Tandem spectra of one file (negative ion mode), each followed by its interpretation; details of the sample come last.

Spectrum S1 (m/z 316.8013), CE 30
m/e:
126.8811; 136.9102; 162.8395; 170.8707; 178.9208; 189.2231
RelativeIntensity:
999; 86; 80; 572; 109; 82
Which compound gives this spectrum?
Reads as inorganic or metal-containing ion. Elutes at 0.2 min.

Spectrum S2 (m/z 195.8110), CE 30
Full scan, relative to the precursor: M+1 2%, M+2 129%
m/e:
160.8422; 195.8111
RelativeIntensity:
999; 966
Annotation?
Reads as inorganic or metal-containing ion. Elutes at 0.2 min.

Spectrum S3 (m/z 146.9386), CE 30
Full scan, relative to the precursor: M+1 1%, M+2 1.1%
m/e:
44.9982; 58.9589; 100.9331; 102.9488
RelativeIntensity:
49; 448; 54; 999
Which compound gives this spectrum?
Likely iron adduct ion: FeC2H3O4-. Elutes at 0.2 min.

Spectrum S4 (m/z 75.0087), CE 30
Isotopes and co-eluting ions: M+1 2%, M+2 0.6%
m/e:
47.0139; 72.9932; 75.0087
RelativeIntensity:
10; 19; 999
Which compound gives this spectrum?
Composition C2H3O3-; not identified further. Possibly formed in the source. Elutes at 0.2 min.

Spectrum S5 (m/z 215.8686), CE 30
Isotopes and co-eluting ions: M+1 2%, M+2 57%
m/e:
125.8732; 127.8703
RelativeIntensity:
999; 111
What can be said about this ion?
Reads as inorganic or metal-containing ion. Elutes at 0.2 min.

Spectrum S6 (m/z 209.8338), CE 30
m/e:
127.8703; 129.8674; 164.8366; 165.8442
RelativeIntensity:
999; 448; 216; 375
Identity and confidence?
Reads as inorganic or metal-containing ion. Elutes at 0.2 min.

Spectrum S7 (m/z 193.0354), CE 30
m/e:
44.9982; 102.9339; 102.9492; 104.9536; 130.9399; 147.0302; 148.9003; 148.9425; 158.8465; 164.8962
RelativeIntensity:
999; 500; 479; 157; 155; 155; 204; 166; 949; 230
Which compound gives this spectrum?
Tentative composition C6H9O7-. Much of the strong signal is not assigned to this ion. The spectrum may be mixed. Elutes at 0.2 min.

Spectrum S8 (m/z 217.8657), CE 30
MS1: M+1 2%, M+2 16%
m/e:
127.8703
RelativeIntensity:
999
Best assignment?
Reads as inorganic or metal-containing ion. Elutes at 0.2 min.

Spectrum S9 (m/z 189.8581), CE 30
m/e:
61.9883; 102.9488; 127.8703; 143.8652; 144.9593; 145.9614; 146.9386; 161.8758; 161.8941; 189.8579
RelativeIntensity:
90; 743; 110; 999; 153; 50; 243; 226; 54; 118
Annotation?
Reads as inorganic or metal-containing ion. Elutes at 0.2 min.

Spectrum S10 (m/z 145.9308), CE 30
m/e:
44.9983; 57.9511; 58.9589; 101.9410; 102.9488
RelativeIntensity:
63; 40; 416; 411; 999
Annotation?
Reads as inorganic or metal-containing ion. Elutes at 0.2 min.

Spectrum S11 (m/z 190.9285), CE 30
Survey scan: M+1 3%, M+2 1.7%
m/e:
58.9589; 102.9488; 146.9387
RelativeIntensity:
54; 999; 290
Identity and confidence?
Reads as inorganic or metal-containing ion. Elutes at 0.2 min.

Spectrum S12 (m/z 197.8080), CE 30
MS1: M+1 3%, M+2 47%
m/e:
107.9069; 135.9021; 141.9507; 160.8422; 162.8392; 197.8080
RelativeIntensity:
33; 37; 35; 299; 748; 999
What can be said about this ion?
Reads as inorganic or metal-containing ion. Elutes at 0.2 min.

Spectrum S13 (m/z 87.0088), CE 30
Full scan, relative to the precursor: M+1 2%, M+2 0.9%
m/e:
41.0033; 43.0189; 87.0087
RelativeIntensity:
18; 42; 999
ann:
C2HO-; C2H3O-; precursor
Annotation?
Composition C3H3O3-; not identified further. Elutes at 0.2 min.

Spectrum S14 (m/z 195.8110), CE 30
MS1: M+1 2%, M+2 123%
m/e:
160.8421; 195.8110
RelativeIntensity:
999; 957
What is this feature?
Reads as inorganic or metal-containing ion. Elutes at 0.2 min.

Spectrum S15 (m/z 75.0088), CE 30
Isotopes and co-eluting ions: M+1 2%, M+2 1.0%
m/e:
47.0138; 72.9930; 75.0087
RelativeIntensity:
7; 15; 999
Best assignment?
Composition C2H3O3-; not identified further. Possibly formed in the source. Elutes at 0.2 min.

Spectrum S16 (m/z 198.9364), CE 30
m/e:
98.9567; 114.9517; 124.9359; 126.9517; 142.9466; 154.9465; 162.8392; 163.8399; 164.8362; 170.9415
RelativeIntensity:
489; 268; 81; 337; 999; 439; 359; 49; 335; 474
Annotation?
Reads as inorganic or metal-containing ion. Elutes at 0.2 min.

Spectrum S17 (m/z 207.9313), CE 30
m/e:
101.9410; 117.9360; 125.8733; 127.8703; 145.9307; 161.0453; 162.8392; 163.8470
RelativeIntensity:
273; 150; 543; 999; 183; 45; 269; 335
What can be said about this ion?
Reads as inorganic or metal-containing ion. The spectrum may be mixed. Elutes at 0.3 min.

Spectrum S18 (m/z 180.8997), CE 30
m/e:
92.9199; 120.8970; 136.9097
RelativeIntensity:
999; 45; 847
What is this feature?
Reads as inorganic or metal-containing ion. A better scan would help confirm this. Elutes at 0.3 min.

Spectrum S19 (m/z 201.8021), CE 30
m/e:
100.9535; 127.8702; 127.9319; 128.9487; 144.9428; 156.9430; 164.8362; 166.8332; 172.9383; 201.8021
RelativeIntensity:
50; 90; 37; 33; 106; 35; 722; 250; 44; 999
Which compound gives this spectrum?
Reads as inorganic or metal-containing ion. Elutes at 0.3 min.

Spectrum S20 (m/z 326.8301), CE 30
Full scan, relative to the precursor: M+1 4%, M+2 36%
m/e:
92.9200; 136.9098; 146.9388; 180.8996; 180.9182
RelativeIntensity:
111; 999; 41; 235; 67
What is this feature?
Reads as inorganic or metal-containing ion. Elutes at 0.3 min.

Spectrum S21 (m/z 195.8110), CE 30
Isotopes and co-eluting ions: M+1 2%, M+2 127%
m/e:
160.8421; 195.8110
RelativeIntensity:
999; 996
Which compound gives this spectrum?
Reads as inorganic or metal-containing ion. Elutes at 0.3 min.

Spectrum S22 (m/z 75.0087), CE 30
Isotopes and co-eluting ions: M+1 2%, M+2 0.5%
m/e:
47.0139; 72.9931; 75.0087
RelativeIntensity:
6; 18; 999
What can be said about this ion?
Composition C2H3O3-; not identified further. Possibly formed in the source. Elutes at 0.3 min.

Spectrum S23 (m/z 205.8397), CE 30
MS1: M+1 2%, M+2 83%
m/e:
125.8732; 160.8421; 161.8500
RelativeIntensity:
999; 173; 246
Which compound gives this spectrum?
Reads as inorganic or metal-containing ion. Elutes at 0.3 min.

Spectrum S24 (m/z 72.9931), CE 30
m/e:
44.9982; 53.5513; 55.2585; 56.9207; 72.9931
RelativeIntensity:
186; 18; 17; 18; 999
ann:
CHO2-; -; -; -; precursor
What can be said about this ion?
Composition C2HO3-; not identified further. A better scan would help confirm this. Elutes at 0.3 min.
Possible structures for C2H2O3 [M-H]- (probability): glyoxylate, O=CC(=O)O 14%; not listed 86%

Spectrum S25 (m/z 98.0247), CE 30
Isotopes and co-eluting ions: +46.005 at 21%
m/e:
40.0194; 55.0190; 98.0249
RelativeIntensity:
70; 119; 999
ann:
C2H2N-; C3H3O-; precursor
Best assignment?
Ion C4H4NO2-, likely [M-H]- of C4H5NO2; structure open. A better scan would help confirm this. Elutes at 0.4 min.
Possible structures for C4H5NO2 [M-H]- (probability): Succinimide, O=C1CCC(=O)N1 35%; not listed 65%

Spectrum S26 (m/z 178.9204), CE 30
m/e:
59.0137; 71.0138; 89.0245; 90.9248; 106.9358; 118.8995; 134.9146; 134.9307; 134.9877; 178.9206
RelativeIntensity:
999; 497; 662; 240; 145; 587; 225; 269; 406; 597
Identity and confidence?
Mass differences fit C2H4O2 to 118.8995. Formula: undetermined. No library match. The spectrum may be mixed. Elutes at 0.4 min.

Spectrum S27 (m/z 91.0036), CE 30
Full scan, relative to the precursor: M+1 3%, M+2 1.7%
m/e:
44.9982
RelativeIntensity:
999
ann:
CHO2-
What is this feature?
Composition C2H3O4-; not identified further. A better scan would help confirm this. Elutes at 0.4 min.

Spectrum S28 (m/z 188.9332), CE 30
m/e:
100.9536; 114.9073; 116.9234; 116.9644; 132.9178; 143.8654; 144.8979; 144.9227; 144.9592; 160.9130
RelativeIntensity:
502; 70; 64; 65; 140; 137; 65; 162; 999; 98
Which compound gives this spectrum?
Reads as inorganic or metal-containing ion. The spectrum may be mixed. Elutes at 0.4 min.

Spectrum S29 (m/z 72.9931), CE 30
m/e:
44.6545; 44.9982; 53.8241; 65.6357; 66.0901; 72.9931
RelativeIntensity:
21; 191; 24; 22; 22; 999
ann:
-; CHO2-; -; -; -; precursor
What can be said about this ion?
Composition C2HO3-; not identified further. Elutes at 0.4 min.

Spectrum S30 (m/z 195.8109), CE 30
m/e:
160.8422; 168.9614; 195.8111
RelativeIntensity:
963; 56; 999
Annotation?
Reads as inorganic or metal-containing ion. A better scan would help confirm this. Elutes at 0.4 min.

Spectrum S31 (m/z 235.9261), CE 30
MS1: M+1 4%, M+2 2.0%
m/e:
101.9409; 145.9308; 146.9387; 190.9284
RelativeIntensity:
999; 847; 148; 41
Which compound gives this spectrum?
Reads as inorganic or metal-containing ion. Elutes at 0.5 min.

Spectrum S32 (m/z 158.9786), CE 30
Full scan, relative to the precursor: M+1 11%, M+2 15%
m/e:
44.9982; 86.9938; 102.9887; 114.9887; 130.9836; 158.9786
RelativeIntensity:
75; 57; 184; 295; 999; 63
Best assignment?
Likely magnesium adduct ion: MgC3H3O6-. Elutes at 0.5 min.

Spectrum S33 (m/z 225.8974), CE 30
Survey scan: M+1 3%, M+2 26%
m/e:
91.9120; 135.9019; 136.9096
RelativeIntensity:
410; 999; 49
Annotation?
Reads as inorganic or metal-containing ion. Elutes at 0.5 min.

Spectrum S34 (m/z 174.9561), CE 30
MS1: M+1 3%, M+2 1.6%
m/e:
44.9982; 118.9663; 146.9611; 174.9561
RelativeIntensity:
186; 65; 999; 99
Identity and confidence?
Reads as inorganic or metal-containing ion. Elutes at 0.5 min.

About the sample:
Organism or sample type: Lacticaseibacillus casei
Acquired on: Thermo Orbitrap Exploris 120
Dose: 1.5 mM
Genotype: wild type
Method: negative ion mode, reversed phase
Time: 2 hours
Material: bacterial cells
Treatment: hydrogen peroxide oxidative stress
Medium: MRS
Study: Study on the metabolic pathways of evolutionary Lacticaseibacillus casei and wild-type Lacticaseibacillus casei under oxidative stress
